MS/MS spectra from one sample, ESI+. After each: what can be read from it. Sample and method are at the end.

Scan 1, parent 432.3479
112.0762:10[C6H10NO+] 140.1082:11[C8H14NO+] 147.1164:2 161.1336:3 162.1279:17[C11H16N+] 163.1115:3 163.1345:3 166.1232:3 215.1786:2 255.2115:4 271.2086:2 273.2209:6 396.3262:9[C27H42NO+] 397.3326:4 414.3364:100[C27H44NO2+] 415.3402:36 416.3457:6 432.3468:95[C27H46NO3+ precursor]
Best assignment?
Tentatively CC1CNC2C(C)C3C(CC4C5CCC6CC(O)CCC6(C)C5CCC43C)OC2(O)C1 or a related isomer (C27H45NO3, [M+H]+). RT = 4.6 min.
Structure candidates for C27H45NO3 [M+H]+, most likely first: CC1CNC2C(C)C3C(CC4C5CCC6CC(O)CCC6(C)C5CCC43C)OC2(O)C1: 0.35 | CC1CNC2(CC1O)OC1CC3C4CCC5CC(O)CCC5(C)C4CCC3(C)C1C2C: 0.06 | Peimine, CC1CCC2N(C1)CC1C3CC4C(CC(O)C5CC(O)CCC54C)C3CCC1C2(C)O: 0.03 | other: 0.56

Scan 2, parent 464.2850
77.0410:4 87.0444:2 89.0611:18[C4H9O2+] 90.0652:2 91.0539:5[C7H7+] 93.0706:19[C7H9+] 103.0558:3 105.0452:2 107.0865:3 119.0524:4 119.0854:2 121.0654:100[C8H9O+] 122.0675:10 133.0862:20 134.0901:2 147.0808:9[C10H11O+] 165.0913:39[C10H13O2+] 166.0950:4 177.1118:6 191.1057:3 209.1182:13[C12H17O3+]
Which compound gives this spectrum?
[M+NH4]+ of C22H38O9; best candidate, uncertain: OCCOCCOCCOCCOCCOCCOCCOCCOc1ccccc1. Likely class: Phenol ethers. RT = 4.4 min.
Structure candidates for C22H38O9 [M+NH4]+, most likely first: OCCOCCOCCOCCOCCOCCOCCOCCOc1ccccc1: 0.67 | other: 0.33

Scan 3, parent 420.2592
89.0602:18[C4H9O2+] 91.0560:4 93.0714:14 94.0731:2 103.0543:4[C8H7+] 119.0491:2 121.0656:100[C8H9O+] 122.0692:9 133.0859:11 147.0804:8[C10H11O+] 165.0918:28[C10H13O2+] 177.1117:3 209.1157:10 403.2323:2
What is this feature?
[M+NH4]+ of C20H34O8, probably OCCOCCOCCOCCOCCOCCOCCOc1ccccc1. Likely class: Phenol ethers. RT = 4.3 min.
Structure candidates for C20H34O8 [M+NH4]+, most likely first: OCCOCCOCCOCCOCCOCCOCCOc1ccccc1: 0.78 | other: 0.22

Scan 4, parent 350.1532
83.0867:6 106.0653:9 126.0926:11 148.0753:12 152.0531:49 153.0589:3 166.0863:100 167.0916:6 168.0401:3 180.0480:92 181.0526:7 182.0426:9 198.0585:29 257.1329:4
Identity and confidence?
Fragments with one fitting formula: 126.0926 C7H12NO+, 106.0653 C7H8N+, 83.0867 C6H11+. RT = 4.4 min

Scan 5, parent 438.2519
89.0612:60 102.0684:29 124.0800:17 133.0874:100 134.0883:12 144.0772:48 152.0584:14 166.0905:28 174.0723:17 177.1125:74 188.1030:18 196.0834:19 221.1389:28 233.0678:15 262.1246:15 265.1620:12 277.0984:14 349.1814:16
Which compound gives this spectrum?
Fragments with one fitting formula: 144.0772 C5H10N3O2+. RT = 4.2 min

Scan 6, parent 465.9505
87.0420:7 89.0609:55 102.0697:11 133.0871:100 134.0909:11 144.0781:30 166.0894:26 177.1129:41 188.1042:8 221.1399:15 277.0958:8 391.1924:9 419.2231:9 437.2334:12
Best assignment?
Fragments with one fitting formula: 89.0609 C4H9O2+. Often a marker: 89.0609 (polyethylene glycol unit); isomers are possible. RT = 4.3 min

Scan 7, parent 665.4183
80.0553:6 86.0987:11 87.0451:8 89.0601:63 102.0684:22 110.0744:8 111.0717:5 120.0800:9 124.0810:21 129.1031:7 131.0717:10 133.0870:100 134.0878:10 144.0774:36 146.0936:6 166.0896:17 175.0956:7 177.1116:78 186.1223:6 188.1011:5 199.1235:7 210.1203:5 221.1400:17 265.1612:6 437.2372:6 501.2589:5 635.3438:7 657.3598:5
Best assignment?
Fragments with one fitting formula: 131.0717 C6H11O3+, 129.1031 C6H13N2O+, 89.0601 C4H9O2+, 87.0451 C4H7O2+. Often a marker: 89.0601 (polyethylene glycol unit); isomers are possible. RT = 4.2 min

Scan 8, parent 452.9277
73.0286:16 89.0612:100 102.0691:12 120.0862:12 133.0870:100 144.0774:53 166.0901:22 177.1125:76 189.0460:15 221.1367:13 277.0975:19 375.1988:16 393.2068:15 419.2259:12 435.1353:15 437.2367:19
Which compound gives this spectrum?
Fragments with one fitting formula: 73.0286 C3H5O2+. RT = 4.2 min

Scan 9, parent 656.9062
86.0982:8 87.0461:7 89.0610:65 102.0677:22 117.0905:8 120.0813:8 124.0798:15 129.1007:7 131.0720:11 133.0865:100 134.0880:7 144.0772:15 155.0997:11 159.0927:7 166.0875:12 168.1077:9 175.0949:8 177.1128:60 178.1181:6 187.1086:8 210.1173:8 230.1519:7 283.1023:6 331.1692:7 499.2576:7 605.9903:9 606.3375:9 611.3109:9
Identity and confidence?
Fragments with one fitting formula: 159.0927 C10H11N2+, 144.0772 C5H10N3O2+, 120.0813 C8H10N+, 89.0610 C4H9O2+. Often a marker: 89.0610 (polyethylene glycol unit); isomers are possible. RT = 4.2 min

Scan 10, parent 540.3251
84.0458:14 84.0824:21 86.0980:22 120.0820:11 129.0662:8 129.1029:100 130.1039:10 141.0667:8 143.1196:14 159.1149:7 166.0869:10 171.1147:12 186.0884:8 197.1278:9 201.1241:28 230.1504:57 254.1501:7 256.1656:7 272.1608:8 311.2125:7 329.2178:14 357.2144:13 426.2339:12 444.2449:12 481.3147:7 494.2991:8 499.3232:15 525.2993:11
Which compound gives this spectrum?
Fragments with one fitting formula: 143.1196 C7H15N2O+, 141.0667 C6H9N2O2+, 129.0662 C5H9N2O2+, 120.0820 C8H10N+, 84.0458 C4H6NO+. RT = 4.5 min

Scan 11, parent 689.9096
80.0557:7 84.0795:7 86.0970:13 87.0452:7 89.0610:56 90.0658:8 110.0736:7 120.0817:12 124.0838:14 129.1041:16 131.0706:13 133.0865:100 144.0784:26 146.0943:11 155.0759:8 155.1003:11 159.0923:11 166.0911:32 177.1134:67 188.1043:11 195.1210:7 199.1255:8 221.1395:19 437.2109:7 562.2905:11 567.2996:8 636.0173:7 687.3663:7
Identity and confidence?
Fragments with one fitting formula: 159.0923 C10H11N2+, 120.0817 C8H10N+, 89.0610 C4H9O2+, 87.0452 C4H7O2+, 86.0970 C5H12N+. Often a marker: 89.0610 (polyethylene glycol unit); isomers are possible. RT = 4.3 min

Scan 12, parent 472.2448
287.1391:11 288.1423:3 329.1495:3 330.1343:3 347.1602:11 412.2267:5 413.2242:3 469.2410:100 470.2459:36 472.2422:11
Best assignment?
Composition C25H34N3O6+; not identified further. A better scan would help confirm this. Some main peaks are unassigned, so the spectrum may be mixed. RT = 4.4 min

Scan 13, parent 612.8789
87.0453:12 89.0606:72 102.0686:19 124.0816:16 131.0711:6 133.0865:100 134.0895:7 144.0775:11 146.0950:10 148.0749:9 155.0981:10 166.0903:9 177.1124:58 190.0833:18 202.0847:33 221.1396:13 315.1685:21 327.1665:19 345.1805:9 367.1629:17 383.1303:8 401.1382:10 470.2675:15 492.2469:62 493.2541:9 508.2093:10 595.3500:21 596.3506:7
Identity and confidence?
Fragments with one fitting formula: 89.0606 C4H9O2+, 87.0453 C4H7O2+. Often a marker: 89.0606 (polyethylene glycol unit); isomers are possible. RT = 4.2 min

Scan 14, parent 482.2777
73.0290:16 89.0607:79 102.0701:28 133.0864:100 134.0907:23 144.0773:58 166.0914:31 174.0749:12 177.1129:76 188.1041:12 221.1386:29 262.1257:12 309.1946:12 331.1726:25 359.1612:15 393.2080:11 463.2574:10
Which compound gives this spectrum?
Fragments with one fitting formula: 144.0773 C5H10N3O2+, 89.0607 C4H9O2+, 73.0290 C3H5O2+. Often a marker: 89.0607 (polyethylene glycol unit); isomers are possible. RT = 4.3 min

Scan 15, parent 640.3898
84.0813:3 87.0442:3 89.0609:26[C4H9O2+] 93.0703:12[C7H9+] 103.0542:3 119.0505:5[C8H7O+] 119.0856:4[C9H11+] 121.0652:100[C8H9O+] 122.0683:9 129.1039:3 131.0692:5 133.0865:45 134.0918:4 147.0807:12[C10H11O+] 149.0971:3 163.1124:4 165.0914:57[C10H13O2+] 166.0935:3 177.1118:24 178.1167:3 191.1089:3 209.1173:24[C12H17O3+] 211.1348:3 221.1394:5[C10H21O5+] 235.1381:3 265.1620:4 623.3568:8 640.3865:10[C30H58NO13+ precursor]
What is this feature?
[M+NH4]+ of C30H54O13, probably OCCOCCOCCOCCOCCOCCOCCOCCOCCOCCOCCOCCOc1ccccc1. RT = 4.6 min.
Structure candidates for C30H54O13 [M+NH4]+, most likely first: OCCOCCOCCOCCOCCOCCOCCOCCOCCOCCOCCOCCOc1ccccc1: 0.74 | other: 0.26

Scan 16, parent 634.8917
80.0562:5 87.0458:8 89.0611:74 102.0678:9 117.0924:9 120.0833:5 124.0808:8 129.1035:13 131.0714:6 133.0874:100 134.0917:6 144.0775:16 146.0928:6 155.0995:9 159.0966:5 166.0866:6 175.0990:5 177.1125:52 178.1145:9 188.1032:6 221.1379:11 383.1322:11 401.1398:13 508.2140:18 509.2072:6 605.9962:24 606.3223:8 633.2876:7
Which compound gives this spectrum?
Fragments with one fitting formula: 146.0928 C5H12N3O2+, 131.0714 C6H11O3+, 129.1035 C6H13N2O+, 117.0924 C6H13O2+, 89.0611 C4H9O2+. Often a marker: 89.0611 (polyethylene glycol unit); isomers are possible. RT = 4.2 min

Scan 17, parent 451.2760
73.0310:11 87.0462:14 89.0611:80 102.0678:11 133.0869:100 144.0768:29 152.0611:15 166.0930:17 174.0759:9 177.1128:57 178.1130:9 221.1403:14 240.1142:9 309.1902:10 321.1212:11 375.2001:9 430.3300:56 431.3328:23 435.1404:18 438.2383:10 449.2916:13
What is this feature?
Fragments with one fitting formula: 144.0768 C5H10N3O2+, 89.0611 C4H9O2+. Often a marker: 89.0611 (polyethylene glycol unit); isomers are possible. RT = 4.2 min

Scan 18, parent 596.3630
89.0607:31[C4H9O2+] 91.0559:3 93.0700:8[C7H9+] 119.0484:3 121.0652:100[C8H9O+] 122.0685:10 129.1017:2 131.0718:3 133.0860:29 134.0889:4 147.0808:12[C10H11O+] 149.0981:3 165.0915:52[C10H13O2+] 166.0942:8 175.0940:2 177.1122:14[C8H17O4+] 191.1050:3 209.1176:14[C12H17O3+] 210.1223:3 221.1373:3 253.1416:2 345.1813:2 468.2456:4 470.2637:2 579.3351:9 593.3297:5 594.3309:3 596.3608:5[C28H54NO12+ precursor]
Identity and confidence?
[M+NH4]+ of C28H50O12, probably OCCOCCOCCOCCOCCOCCOCCOCCOCCOCCOCCOc1ccccc1. RT = 4.6 min.
Structure candidates for C28H50O12 [M+NH4]+, most likely first: OCCOCCOCCOCCOCCOCCOCCOCCOCCOCCOCCOc1ccccc1: 0.71 | other: 0.29

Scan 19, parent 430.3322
82.0666:1 95.0859:1 100.0770:4[C5H10NO+] 107.0881:1 110.0626:1 116.0712:1 121.1023:1[C9H13+] 128.0716:15[C6H10NO2+] 129.0754:1 130.0842:1 133.0964:1 135.0823:1 135.1164:1 140.1091:1 147.1178:1[C11H15+] 149.1328:1 156.1034:1[C8H14NO2+] 159.1166:1 161.1335:5[C12H17+] 163.1441:1 237.0387:1 255.2109:3[C19H27+] 273.2209:5 274.2279:1 412.3226:1[C27H42NO2+] 430.3317:100[C27H44NO3+ precursor]
Annotation?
Likely formula C27H43NO3 ([M+H]+, ion C27H44NO3+). RT = 4.3 min

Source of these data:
Organism: Homo sapiens
MS platform: maXis
Preparation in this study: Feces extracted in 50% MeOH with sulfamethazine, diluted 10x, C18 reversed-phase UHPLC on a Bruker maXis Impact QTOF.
Sample: material: feces; extract: 50% methanol; clinical group: HIV infection with opioid and methamphetamine addiction; method: C18 RP-UHPLC, Bruker maXis Impact; treatment: with buffer
Data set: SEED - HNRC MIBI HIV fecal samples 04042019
Tags: CMI, SEED, HIV, fecal, Human
MassIVE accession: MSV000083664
